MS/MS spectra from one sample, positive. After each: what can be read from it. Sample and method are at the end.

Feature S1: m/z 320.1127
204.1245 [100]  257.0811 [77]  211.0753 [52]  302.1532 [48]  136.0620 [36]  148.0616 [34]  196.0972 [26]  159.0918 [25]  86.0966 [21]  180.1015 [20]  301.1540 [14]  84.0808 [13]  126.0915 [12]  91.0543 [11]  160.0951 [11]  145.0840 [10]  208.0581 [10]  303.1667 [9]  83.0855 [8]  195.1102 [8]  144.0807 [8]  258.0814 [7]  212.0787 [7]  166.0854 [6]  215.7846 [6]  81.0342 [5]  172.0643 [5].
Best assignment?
Fragments with one fitting formula: 159.0918 C10H11N2+, 148.0616 C6H6N5+, 144.0807 C10H10N+, 136.0620 C5H6N5+, 126.0915 C7H12NO+, 91.0543 C7H7+, 86.0966 C5H12N+, 84.0808 C5H10N+, 83.0855 C6H11+. Observed at 178 s.

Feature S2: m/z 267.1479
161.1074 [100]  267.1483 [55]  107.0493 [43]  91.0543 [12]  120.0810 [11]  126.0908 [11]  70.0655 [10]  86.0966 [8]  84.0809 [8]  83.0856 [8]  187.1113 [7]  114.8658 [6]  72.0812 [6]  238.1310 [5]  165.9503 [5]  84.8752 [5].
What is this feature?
Fragments with one fitting formula: 161.1074 C10H13N2+, 120.0810 C8H10N+, 107.0493 C7H7O+, 91.0543 C7H7+, 86.0966 C5H12N+, 84.0809 C5H10N+, 83.0856 C6H11+, 72.0812 C4H10N+, 70.0655 C4H8N+. Observed at 173 s.

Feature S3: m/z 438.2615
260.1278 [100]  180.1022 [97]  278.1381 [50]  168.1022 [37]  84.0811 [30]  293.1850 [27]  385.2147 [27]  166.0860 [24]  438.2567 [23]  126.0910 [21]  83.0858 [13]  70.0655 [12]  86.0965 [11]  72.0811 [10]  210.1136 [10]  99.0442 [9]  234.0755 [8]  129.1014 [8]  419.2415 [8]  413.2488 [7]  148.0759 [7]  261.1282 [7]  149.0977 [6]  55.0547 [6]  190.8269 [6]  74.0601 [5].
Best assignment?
Best ion formula, uncertain: C22H36N3O6+. (p = 0.70). Observed at 191 s.
Peak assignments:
55.0547 C4H7+
70.0655 C4H8N+
72.0811 C4H10N+
74.0601 C3H8NO+
83.0858 C6H11+
84.0811 C5H10N+
86.0965 C5H12N+
99.0442 C5H7O2+
126.0910 C7H12NO+
129.1014 C6H13N2O+
148.0759 C9H10NO+
166.0860 C9H12NO2+
168.1022 C9H14NO2+
180.1022 C10H14NO2+
210.1136 C11H16NO3+
234.0755 C12H12NO4+
260.1278 C15H18NO3+
278.1381 C15H20NO4+
438.2567 C22H36N3O6+ (precursor)

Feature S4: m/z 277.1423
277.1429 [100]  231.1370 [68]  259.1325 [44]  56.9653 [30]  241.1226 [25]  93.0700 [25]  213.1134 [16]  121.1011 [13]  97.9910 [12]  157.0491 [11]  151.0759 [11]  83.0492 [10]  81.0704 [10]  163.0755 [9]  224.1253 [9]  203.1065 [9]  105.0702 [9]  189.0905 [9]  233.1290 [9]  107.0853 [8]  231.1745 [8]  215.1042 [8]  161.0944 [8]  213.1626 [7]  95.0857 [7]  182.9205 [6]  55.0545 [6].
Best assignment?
Best ion formula, uncertain: C16H21O4+. A better scan would help confirm this. (p = 0.51). Observed at 233 s.
Peak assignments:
55.0545 C4H7+
81.0704 C6H9+
83.0492 C5H7O+
93.0700 C7H9+
95.0857 C7H11+
105.0702 C8H9+
107.0853 C8H11+
121.1011 C9H13+
151.0759 C9H11O2+
157.0491 C7H9O4+
163.0755 C10H11O2+
189.0905 C12H13O2+
203.1065 C13H15O2+
241.1226 C16H17O2+
259.1325 C16H19O3+
277.1429 C16H21O4+ (precursor)

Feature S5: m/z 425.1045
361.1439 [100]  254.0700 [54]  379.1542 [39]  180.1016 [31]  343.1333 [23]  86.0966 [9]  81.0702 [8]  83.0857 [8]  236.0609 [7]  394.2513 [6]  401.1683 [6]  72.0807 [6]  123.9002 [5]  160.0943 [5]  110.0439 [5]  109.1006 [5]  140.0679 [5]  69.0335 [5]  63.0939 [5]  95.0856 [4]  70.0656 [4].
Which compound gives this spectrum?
Fragments with one fitting formula: 86.0966 C5H12N+, 83.0857 C6H11+, 81.0702 C6H9+, 72.0807 C4H10N+. Observed at 198 s.

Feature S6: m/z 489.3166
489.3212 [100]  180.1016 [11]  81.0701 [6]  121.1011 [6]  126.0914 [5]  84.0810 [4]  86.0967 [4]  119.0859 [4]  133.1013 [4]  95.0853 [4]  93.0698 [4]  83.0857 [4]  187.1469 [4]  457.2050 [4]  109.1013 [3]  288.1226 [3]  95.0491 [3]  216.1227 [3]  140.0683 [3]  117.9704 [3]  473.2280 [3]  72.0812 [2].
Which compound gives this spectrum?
Fragments with one fitting formula: 133.1013 C10H13+, 126.0914 C7H12NO+, 121.1011 C9H13+, 119.0859 C9H11+, 109.1013 C8H13+, 95.0853 C7H11+, 95.0491 C6H7O+, 93.0698 C7H9+, 86.0967 C5H12N+, 84.0810 C5H10N+, 83.0857 C6H11+, 81.0701 C6H9+, 72.0812 C4H10N+. Tentative formulas, best first: C24H45N2O8+ (74% of fragment height). Observed at 230 s.

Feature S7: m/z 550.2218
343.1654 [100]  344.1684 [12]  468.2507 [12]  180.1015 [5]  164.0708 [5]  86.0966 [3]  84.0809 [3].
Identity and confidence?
Tentative formulas, best first: C26H36N3O8S+ (74% of fragment height). Observed at 205 s.

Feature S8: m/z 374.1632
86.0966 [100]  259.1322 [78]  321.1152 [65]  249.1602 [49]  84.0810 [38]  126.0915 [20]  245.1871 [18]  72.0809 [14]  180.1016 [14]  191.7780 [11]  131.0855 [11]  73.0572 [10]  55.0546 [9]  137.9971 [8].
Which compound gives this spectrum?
Ion formula C17H28NO6S+; adduct and structure open. A better scan would help confirm this. (p = 0.93). Observed at 195 s.
Peak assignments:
55.0546 C4H7+
131.0855 C10H11+
180.1016 C10H14NO2+
259.1322 C16H19O3+
321.1152 C17H21O4S+

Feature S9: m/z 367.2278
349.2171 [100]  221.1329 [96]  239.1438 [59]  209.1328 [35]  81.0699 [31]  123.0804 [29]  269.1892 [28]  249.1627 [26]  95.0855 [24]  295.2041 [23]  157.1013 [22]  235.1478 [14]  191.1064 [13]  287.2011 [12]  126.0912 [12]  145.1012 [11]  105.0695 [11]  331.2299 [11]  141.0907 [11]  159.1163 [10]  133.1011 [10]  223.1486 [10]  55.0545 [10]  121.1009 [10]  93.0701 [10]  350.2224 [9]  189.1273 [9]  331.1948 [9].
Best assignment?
Best ion formula, uncertain: C24H31O3+. (p = 0.60). Observed at 224 s.
Peak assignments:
55.0545 C4H7+
81.0699 C6H9+
93.0701 C7H9+
95.0855 C7H11+
105.0695 C8H9+
121.1009 C9H13+
123.0804 C8H11O+
133.1011 C10H13+
141.0907 C8H13O2+
145.1012 C11H13+
157.1013 C12H13+
159.1163 C12H15+
189.1273 C13H17O+
191.1064 C12H15O2+
209.1328 C16H17+
221.1329 C17H17+
223.1486 C17H19+
235.1478 C18H19+
239.1438 C17H19O+
269.1892 C19H25O+
287.2011 C19H27O2+
349.2171 C24H29O2+

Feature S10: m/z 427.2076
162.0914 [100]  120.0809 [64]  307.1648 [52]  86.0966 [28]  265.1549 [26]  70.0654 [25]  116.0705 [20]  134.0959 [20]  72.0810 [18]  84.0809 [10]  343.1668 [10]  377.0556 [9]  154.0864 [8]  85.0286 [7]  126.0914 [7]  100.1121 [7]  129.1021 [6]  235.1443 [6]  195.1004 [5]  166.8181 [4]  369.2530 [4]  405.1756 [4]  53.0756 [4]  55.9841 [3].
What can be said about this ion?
C20H31N2O8+; most likely C20H30N2O8 as [M+H]+. No structure assigned. (p = 0.83). Observed at 178 s.
Possible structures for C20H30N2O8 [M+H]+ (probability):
0.16 CC(C)C(NC(=O)C(Cc1ccccc1)NC1OC(CO)C(O)C(O)C1O)C(=O)O (in silico)
0.84 something else
Peak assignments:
70.0654 C4H8N+
72.0810 C4H10N+
84.0809 C5H10N+
85.0286 C4H5O2+
86.0966 C5H12N+
100.1121 C6H14N+
116.0705 C5H10NO2+
120.0809 C8H10N+
126.0914 C7H12NO+
129.1021 C6H13N2O+
134.0959 C9H12N+
154.0864 C8H12NO2+
162.0914 C10H12NO+
235.1443 C13H19N2O2+
265.1549 C14H21N2O3+
307.1648 C16H23N2O4+

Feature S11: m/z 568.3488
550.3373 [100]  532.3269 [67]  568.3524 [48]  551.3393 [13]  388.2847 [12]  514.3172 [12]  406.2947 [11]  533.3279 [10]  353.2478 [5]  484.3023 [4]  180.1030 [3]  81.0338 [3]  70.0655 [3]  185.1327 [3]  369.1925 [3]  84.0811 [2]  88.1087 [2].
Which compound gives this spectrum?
Precursor loses H2O to 550.3373, 2 H2O to 532.3269, 3 H2O to 514.3172, C6H12O6 to 388.2847. Observed at 225 s.

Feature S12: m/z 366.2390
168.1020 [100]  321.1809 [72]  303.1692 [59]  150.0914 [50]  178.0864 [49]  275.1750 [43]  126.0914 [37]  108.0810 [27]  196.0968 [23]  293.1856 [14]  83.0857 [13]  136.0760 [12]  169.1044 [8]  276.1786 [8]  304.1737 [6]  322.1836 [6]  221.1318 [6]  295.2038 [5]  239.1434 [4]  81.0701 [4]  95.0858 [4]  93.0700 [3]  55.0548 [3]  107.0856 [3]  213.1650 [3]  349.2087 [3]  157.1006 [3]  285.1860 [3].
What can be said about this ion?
Precursor loses C2H7N to 321.1809, C3H9NO2 to 275.1750. Fragments with one fitting formula: 150.0914 C9H12NO+, 136.0760 C8H10NO+, 126.0914 C7H12NO+, 108.0810 C7H10N+, 83.0857 C6H11+. Observed at 219 s.

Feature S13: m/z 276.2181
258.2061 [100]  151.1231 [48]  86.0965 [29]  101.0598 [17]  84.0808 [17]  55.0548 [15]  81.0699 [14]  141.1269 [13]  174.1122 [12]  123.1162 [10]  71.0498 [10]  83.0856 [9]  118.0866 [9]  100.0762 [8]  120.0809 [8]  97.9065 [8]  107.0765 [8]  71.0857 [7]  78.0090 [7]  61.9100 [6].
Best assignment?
Fragments with one fitting formula: 151.1231 C9H15N2+, 118.0866 C5H12NO2+, 101.0598 C5H9O2+, 100.0762 C5H10NO+, 86.0965 C5H12N+, 84.0808 C5H10N+, 83.0856 C6H11+, 71.0857 C5H11+, 71.0498 C4H7O+, 55.0548 C4H7+. Observed at 159 s.

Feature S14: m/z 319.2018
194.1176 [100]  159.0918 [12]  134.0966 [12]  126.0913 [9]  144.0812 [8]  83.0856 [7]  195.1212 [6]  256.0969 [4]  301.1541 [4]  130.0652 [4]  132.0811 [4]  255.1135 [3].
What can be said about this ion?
Tentative formulas, best first: C18H27N2O3+ (72% of fragment height). If right, neutral C18H26N2O3, [M+H]+. If C18H27N2O3+: main product ions: 194.1176 C11H16NO2+, 159.0918 C10H11N2+, 144.0812 C10H10N+, 134.0966 C9H12N+, 126.0913 C7H12NO+, 83.0856 C6H11+. Observed at 202 s.

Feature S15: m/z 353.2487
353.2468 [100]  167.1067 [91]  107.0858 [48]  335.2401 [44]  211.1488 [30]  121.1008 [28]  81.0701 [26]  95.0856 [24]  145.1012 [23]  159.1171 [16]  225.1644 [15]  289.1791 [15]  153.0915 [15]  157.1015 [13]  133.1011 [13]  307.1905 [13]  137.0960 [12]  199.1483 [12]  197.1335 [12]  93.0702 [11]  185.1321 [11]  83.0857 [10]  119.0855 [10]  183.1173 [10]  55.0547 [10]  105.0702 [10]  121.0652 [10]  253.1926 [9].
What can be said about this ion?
Best ion formula, uncertain: C24H33O2+. (p = 0.78). Observed at 225 s.
Peak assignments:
55.0547 C4H7+
81.0701 C6H9+
83.0857 C6H11+
93.0702 C7H9+
95.0856 C7H11+
105.0702 C8H9+
107.0858 C8H11+
119.0855 C9H11+
121.0652 C8H9O+
121.1008 C9H13+
133.1011 C10H13+
137.0960 C9H13O+
145.1012 C11H13+
153.0915 C9H13O2+
157.1015 C12H13+
159.1171 C12H15+
167.1067 C10H15O2+
183.1173 C14H15+
185.1321 C14H17+
197.1335 C15H17+
199.1483 C15H19+
211.1488 C16H19+
225.1644 C17H21+
353.2468 C24H33O2+ (precursor)

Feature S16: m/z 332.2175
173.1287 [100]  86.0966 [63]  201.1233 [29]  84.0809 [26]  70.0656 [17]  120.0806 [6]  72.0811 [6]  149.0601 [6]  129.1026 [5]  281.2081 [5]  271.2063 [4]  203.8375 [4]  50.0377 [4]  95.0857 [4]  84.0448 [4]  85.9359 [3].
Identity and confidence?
Tentatively Ser-Ile-Leu, CCC(C)C(NC(=O)C(N)CO)C(=O)NC(CC(C)C)C(=O)O or a related isomer (C15H29N3O5, [M+H]+). Class: Carboxylic acids and derivatives. (p = 0.51). Observed at 164 s.
Possible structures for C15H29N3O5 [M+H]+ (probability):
0.16 Ser-Ile-Ile, CCC(C)C(NC(=O)C(NC(=O)C(N)CO)C(C)CC)C(=O)O
0.10 Ser-Ile-Leu, CCC(C)C(NC(=O)C(N)CO)C(=O)NC(CC(C)C)C(=O)O
0.04 Ser-Leu-Leu, CC(C)CC(NC(=O)C(CC(C)C)NC(=O)C(N)CO)C(=O)O
0.04 Ser-Leu-Ile, CCC(C)C(NC(=O)C(CC(C)C)NC(=O)C(N)CO)C(=O)O
0.66 something else
Peak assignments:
70.0656 C4H8N+
72.0811 C4H10N+
84.0809 C5H10N+
86.0966 C5H12N+
120.0806 C8H10N+
129.1026 C6H13N2O+
149.0601 C9H9O2+
173.1287 C8H17N2O2+
201.1233 C9H17N2O3+

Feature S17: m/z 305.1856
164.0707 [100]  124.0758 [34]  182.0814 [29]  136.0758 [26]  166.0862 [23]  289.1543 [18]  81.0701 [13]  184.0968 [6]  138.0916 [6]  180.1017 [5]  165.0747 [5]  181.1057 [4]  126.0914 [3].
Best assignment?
Best ion formula, uncertain: C17H25N2O3+. Another ion of the same compound would help confirm this. (p = 0.65). Observed at 188 s.
Peak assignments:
81.0701 C6H9+
124.0758 C7H10NO+
136.0758 C8H10NO+
138.0916 C8H12NO+
164.0707 C9H10NO2+
166.0862 C9H12NO2+
180.1017 C10H14NO2+
182.0814 C9H12NO3+
184.0968 C9H14NO3+
289.1543 C16H21N2O3+

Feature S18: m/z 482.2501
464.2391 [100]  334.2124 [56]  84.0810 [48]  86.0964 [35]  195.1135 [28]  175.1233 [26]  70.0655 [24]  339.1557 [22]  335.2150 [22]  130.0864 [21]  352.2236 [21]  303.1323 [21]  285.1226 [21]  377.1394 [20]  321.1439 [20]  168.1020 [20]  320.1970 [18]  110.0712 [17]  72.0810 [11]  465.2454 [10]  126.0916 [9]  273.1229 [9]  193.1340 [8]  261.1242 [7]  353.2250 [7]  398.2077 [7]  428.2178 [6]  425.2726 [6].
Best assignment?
Best ion formula, uncertain: C23H36N3O8+. (p = 0.53). Observed at 172 s.
Peak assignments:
70.0655 C4H8N+
72.0810 C4H10N+
84.0810 C5H10N+
86.0964 C5H12N+
110.0712 C5H8N3+
126.0916 C7H12NO+
130.0864 C6H12NO2+
168.1020 C9H14NO2+
175.1233 C11H15N2+
193.1340 C11H17N2O+
195.1135 C10H15N2O2+
261.1242 C14H17N2O3+
273.1229 C15H17N2O3+
303.1323 C13H21NO7+•
320.1970 C17H26N3O3+
321.1439 C16H21N2O5+
334.2124 C18H28N3O3+
339.1557 C16H23N2O6+
352.2236 C18H30N3O4+
398.2077 C22H28N3O4+
428.2178 C23H30N3O5+
464.2391 C23H34N3O7+

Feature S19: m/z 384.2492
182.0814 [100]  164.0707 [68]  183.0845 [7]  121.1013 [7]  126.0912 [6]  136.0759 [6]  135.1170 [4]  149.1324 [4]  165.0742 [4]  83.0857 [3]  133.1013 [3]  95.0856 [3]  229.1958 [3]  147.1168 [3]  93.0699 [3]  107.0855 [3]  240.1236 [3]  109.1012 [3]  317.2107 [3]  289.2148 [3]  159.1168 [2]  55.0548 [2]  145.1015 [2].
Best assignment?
Tentative formulas, best first: C19H34N3O5+ (100% of fragment height). If right, neutral C19H33N3O5, [M+H]+. If C19H34N3O5+: assigned ions: 182.0814 C9H12NO3+, 164.0707 C9H10NO2+, 136.0759 C8H10NO+, 135.1170 C10H15+, 126.0912 C7H12NO+, 121.1013 C9H13+. Observed at 204 s.

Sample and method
Organism or sample type: Rattus norvegicus
Acquired on: maXis
Sample: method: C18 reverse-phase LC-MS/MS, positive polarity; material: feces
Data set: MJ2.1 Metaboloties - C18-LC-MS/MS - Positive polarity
